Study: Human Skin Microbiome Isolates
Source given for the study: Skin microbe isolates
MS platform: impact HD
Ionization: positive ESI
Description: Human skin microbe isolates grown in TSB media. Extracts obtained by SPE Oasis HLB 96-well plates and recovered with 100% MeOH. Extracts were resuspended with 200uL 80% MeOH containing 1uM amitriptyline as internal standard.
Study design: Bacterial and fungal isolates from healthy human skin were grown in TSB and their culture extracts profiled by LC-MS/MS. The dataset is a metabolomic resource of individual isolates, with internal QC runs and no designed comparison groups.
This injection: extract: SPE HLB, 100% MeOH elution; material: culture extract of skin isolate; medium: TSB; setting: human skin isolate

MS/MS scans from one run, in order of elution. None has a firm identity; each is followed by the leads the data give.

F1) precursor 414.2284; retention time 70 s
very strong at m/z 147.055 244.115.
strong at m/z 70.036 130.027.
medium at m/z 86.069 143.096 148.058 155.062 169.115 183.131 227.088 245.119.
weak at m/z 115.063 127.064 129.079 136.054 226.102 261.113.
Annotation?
Likely magnesium adduct ion: MgC18H36N3O4S+.

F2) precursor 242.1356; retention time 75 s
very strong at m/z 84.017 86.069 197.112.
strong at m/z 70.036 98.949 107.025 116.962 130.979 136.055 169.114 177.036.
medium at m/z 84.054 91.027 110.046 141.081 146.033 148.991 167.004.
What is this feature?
No formula scored well. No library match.

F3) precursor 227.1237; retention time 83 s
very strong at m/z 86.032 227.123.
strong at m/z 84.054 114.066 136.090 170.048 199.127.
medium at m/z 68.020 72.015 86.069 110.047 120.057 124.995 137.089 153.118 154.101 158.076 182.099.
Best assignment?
Neutral losses: CO to 199.127. By mass alone: 114.066 C4H8N3O+. No formula scored well. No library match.

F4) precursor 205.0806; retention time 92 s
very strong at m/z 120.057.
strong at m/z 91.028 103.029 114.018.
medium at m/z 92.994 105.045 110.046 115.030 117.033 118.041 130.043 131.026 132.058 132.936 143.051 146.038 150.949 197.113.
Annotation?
Neutral losses: C3H9NO2 to 114.018. By mass alone: 105.045 C6H5N2+. No formula scored well. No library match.

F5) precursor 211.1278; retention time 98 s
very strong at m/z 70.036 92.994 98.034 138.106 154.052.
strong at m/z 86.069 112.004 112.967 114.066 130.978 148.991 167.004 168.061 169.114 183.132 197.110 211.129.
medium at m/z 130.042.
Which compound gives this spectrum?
Neutral losses: CO to 183.132. By mass alone: 114.066 C4H8N3O+. No formula scored well. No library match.

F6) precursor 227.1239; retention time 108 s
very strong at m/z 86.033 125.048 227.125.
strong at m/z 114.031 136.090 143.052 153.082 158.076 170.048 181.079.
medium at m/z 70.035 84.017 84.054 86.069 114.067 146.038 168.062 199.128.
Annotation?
Neutral losses: CO to 199.128. By mass alone: 114.067 C4H8N3O+. No formula scored well. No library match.

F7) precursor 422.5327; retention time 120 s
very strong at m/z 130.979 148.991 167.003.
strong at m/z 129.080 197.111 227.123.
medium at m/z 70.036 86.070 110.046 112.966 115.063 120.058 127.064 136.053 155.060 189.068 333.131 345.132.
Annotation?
Likely inorganic or metal-containing ion. A better scan would help confirm this.

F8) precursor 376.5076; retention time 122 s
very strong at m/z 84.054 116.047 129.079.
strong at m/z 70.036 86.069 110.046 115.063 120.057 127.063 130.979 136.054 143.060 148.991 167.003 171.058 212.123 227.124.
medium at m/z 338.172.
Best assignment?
Likely inorganic or metal-containing ion. A better scan would help confirm this.

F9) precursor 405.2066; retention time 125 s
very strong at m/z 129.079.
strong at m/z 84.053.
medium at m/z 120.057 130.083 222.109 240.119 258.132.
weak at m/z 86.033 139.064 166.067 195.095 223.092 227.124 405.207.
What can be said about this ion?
Likely magnesium adduct ion: MgC14H34N2O8Na+.

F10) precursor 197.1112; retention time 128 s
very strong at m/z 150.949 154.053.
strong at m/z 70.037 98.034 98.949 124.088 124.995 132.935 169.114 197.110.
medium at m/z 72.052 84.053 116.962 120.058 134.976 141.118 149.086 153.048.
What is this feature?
No formula scored well. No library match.

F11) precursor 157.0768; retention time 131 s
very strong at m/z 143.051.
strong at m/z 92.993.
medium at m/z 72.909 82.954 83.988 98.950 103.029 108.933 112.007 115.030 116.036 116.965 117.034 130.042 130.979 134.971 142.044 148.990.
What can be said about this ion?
Neutral losses: C3H6 to 115.030. No formula scored well. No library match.

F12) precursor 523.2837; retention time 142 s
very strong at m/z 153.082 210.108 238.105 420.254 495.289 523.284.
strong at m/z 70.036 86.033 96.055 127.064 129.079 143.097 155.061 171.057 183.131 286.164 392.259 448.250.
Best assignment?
Neutral losses: CO to 495.289, C2H5NO2 to 448.250. By mass alone: 155.061 C10H7N2+. No formula scored well. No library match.

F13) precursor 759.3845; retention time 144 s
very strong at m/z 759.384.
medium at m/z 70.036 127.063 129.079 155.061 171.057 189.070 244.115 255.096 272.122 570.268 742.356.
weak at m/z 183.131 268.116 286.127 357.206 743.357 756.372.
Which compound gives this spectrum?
Neutral losses: NH3 to 742.356. No formula scored well. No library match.

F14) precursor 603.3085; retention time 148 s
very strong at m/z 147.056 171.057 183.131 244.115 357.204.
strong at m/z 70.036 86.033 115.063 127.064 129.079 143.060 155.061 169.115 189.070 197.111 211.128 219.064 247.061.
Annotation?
By mass alone: 143.060 C9H7N2+. No formula scored well. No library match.

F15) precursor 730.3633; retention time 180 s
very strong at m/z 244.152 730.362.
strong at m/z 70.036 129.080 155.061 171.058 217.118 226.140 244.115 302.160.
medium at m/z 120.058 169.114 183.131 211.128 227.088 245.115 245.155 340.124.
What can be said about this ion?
No formula scored well. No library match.
